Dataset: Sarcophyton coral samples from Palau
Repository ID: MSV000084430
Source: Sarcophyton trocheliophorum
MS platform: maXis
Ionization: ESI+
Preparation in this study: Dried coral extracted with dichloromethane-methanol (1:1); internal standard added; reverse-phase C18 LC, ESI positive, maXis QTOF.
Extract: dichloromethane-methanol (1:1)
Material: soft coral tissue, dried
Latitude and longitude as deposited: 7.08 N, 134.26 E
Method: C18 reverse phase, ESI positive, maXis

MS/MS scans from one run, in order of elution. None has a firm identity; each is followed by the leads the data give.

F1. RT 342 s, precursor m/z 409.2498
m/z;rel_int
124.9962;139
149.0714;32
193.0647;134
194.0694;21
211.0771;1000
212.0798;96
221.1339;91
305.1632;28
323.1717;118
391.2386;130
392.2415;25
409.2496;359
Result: Best ion formula, uncertain: C25H33N2O3+.

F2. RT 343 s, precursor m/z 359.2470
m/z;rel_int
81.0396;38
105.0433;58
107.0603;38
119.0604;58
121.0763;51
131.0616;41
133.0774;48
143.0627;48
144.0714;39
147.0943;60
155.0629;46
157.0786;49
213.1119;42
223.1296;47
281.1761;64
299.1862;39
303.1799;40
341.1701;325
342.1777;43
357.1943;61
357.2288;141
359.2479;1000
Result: Fragments with one fitting formula: 121.0763 C7H9N2+, 119.0604 C7H7N2+, 107.0603 C6H7N2+. No formula scored well. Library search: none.

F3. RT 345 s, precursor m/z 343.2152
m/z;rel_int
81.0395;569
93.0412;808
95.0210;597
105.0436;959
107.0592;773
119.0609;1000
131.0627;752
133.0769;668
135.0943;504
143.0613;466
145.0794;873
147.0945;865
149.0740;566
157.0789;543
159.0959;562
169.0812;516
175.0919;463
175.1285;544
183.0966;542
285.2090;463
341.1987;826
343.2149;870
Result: Fragments with one fitting formula: 119.0609 C7H7N2+. No formula scored well. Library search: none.
